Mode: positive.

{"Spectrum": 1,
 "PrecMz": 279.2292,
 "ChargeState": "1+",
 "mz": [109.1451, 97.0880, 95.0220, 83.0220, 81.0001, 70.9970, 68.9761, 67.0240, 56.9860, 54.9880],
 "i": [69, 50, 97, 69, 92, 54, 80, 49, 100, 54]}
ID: No annotation. tR 18.8 min.

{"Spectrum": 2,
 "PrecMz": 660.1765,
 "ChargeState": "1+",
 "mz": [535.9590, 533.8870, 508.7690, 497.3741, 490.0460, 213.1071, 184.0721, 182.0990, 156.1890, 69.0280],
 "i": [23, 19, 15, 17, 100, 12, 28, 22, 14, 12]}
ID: Tentative composition C27H34NO18+. tR 18.8 min.

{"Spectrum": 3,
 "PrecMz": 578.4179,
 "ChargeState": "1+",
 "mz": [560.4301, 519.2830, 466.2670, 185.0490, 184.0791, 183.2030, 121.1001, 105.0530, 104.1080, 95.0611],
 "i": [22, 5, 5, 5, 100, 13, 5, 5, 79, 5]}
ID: Ion formula C30H61NO7P+; adduct and structure open. tR 18.8 min.

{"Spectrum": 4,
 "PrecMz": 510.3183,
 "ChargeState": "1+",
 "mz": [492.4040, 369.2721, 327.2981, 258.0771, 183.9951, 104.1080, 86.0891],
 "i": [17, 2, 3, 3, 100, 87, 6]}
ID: Tentative composition C24H49NO8P+. tR 18.8 min.

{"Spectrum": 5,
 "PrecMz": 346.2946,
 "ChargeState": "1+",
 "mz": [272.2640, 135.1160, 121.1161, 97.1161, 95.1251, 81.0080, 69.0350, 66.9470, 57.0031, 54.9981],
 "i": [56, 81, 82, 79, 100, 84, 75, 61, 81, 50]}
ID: Unknown. tR 18.8 min.

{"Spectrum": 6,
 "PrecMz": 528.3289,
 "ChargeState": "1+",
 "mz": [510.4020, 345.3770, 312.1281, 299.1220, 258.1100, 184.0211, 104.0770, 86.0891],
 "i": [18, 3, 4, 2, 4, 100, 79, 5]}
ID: Tentative composition C24H51NO9P+. This ion alone may not settle the call. tR 18.8 min.

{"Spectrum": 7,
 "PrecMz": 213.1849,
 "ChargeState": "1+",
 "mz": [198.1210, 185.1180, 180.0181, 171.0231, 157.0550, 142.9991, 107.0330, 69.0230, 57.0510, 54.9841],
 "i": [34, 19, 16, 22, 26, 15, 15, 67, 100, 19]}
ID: Tentative composition C13H25O2+. Much of the strong signal is not assigned to this ion. tR 18.8 min.

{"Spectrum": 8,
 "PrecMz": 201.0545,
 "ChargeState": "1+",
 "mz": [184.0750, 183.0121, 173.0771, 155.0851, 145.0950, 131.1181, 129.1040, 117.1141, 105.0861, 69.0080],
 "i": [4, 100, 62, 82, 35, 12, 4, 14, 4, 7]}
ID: Unassigned. tR 18.9 min.

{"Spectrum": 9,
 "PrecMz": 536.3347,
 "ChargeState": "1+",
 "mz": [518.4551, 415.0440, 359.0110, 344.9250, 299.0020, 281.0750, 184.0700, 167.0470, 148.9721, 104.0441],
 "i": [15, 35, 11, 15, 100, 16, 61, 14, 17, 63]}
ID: Tentative composition C26H51NO8P+. Much of the strong signal is not assigned to this ion. tR 18.9 min.

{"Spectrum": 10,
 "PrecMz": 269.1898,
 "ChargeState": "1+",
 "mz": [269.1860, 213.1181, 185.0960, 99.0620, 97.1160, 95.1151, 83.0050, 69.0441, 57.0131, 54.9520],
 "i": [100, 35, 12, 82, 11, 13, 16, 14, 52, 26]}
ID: No annotation. tR 18.9 min.

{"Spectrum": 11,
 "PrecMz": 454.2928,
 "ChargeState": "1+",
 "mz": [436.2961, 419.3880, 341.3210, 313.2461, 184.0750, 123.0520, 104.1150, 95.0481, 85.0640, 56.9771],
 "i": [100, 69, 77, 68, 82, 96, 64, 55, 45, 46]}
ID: Tentative composition C21H45NO7P+. tR 18.9 min.

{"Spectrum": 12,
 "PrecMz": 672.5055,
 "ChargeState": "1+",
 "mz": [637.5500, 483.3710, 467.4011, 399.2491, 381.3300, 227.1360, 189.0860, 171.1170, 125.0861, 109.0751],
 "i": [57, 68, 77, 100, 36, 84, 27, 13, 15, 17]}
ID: Ion formula C37H70NO9+; adduct and structure open. A better scan would help confirm this. tR 18.9 min.

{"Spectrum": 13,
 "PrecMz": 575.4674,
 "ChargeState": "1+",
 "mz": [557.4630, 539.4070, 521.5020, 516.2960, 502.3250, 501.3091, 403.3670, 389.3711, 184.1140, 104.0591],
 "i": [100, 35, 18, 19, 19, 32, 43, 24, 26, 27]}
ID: Tentative composition C36H63O5+. tR 18.9 min.

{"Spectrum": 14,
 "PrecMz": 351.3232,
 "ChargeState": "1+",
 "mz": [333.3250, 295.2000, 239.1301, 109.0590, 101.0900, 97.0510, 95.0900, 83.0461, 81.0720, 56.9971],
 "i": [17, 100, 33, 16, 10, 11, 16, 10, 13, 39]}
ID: Unassigned. tR 18.9 min.

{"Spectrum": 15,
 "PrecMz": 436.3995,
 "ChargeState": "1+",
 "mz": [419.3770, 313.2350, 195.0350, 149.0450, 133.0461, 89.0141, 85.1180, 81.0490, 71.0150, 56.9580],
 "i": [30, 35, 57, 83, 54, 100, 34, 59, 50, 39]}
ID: Not annotated. tR 18.9 min.

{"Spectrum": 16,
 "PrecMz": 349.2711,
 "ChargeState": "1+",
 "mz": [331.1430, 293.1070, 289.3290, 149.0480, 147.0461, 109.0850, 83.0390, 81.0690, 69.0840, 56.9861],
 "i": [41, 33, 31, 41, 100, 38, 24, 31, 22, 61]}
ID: Unknown. tR 18.9 min.

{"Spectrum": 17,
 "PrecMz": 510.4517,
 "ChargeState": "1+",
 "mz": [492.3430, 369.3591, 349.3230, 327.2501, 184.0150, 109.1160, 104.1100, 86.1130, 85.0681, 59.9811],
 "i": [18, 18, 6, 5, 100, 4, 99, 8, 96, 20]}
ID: Tentative composition C31H60NO4+. tR 18.9 min.

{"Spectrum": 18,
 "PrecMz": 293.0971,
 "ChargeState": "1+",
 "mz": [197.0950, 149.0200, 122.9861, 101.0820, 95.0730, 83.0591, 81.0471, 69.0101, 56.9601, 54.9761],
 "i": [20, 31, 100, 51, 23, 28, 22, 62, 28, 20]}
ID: No annotation. tR 18.9 min.

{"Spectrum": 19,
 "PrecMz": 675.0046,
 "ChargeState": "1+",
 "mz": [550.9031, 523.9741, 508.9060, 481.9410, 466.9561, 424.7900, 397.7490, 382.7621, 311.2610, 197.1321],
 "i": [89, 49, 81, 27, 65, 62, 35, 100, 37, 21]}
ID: Reads as inorganic or metal-containing ion. tR 18.9 min.

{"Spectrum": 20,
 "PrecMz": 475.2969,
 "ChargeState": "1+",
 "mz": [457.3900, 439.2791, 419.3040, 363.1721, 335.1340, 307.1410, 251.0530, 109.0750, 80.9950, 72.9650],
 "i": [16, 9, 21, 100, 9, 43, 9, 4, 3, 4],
 "ann": ["", "", "", "C20H28O4P+ loss of C8H16", "", "", "", "", "", ""]}
ID: Tentative composition C28H44O4P+. tR 18.9 min.
Structure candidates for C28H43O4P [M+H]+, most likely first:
- CC(C)(C)CC(C)(C)c1ccc(OP(=O)(O)Oc2ccc(C(C)(C)CC(C)(C)C)cc2)cc1: 38%
- bis(4-octylphenyl) hydrogen phosphate, CCCCCCCCc1ccc(OP(=O)(O)Oc2ccc(CCCCCCCC)cc2)cc1: 10%
- something else: 52%

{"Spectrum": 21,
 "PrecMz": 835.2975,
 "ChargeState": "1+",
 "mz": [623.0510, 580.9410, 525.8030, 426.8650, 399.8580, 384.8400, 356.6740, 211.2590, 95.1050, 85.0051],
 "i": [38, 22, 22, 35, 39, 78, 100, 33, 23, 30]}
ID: Not annotated. tR 18.9 min.

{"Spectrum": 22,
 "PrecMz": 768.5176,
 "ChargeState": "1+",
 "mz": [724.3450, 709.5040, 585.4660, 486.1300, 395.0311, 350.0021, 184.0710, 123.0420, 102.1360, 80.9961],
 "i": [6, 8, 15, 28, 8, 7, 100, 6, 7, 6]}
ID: Tentative composition C42H75NO9P+. tR 18.9 min.

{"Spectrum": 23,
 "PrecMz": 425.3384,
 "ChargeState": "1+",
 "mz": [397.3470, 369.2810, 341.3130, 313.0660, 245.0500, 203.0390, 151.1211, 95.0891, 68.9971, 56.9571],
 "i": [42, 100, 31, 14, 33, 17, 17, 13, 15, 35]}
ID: Unassigned. tR 19.0 min.

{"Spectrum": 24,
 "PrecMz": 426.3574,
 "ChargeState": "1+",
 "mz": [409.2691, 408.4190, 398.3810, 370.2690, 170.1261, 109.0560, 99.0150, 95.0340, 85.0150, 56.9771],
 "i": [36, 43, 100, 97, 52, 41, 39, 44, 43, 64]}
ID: Tentative composition C25H48NO4+. tR 19.0 min.

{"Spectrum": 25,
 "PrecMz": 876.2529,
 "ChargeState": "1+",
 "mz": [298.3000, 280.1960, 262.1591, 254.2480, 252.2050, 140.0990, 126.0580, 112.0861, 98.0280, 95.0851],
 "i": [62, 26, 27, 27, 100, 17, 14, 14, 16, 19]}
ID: Not annotated. tR 19.0 min.

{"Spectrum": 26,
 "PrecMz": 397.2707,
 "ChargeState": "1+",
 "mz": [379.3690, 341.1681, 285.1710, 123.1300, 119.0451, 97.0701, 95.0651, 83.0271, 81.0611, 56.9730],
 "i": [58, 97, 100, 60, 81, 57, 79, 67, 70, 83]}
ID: No annotation. tR 19.1 min.

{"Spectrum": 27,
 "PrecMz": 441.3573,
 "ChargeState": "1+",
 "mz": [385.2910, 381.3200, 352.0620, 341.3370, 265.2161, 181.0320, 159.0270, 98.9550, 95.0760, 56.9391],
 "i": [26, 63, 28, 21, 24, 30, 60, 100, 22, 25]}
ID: Not annotated. tR 19.1 min.

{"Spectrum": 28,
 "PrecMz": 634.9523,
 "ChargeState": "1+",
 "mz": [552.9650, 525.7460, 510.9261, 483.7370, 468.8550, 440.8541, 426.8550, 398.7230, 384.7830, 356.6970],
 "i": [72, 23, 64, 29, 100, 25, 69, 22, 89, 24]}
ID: Reads as inorganic or metal-containing ion. tR 19.1 min.

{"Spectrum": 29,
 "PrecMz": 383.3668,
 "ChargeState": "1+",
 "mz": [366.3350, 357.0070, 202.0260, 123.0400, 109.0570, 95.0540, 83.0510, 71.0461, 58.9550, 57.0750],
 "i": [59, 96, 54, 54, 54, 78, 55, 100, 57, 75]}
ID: No confident match or formula. tR 19.1 min.

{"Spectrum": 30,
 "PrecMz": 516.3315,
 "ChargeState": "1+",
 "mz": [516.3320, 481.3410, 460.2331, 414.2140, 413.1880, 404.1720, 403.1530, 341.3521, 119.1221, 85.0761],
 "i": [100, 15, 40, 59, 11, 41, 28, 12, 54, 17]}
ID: No annotation. tR 19.1 min.

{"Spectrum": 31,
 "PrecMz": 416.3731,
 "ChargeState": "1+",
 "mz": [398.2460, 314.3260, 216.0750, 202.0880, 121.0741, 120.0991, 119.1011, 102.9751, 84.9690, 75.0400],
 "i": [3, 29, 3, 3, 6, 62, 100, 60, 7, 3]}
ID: Tentative composition C24H50NO4+. Much of the strong signal is not assigned to this ion. tR 19.2 min.

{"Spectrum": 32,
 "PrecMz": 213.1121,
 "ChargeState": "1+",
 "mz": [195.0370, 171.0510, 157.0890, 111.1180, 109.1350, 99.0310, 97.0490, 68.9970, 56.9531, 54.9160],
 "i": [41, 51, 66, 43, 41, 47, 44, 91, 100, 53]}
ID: Tentative composition C11H17O4+. Much of the strong signal is not assigned to this ion. tR 19.2 min.

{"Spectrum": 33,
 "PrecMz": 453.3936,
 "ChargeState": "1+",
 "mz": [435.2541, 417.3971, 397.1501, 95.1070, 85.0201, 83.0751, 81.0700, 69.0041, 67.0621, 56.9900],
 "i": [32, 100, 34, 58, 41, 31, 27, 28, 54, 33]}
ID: Tentative composition C28H53O4+. This ion alone may not settle the call. tR 19.2 min.

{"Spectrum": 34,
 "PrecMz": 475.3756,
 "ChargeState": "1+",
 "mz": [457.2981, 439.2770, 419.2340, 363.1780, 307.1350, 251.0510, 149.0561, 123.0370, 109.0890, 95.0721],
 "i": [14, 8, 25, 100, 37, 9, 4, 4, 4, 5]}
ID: Tentative composition C28H52NaO4+. This ion alone may not settle the call. Much of the strong signal is not assigned to this ion. tR 19.2 min.

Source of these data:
Sample origin: Homo sapiens
Mass spectrometer: Orbitrap Eclipse
Sample: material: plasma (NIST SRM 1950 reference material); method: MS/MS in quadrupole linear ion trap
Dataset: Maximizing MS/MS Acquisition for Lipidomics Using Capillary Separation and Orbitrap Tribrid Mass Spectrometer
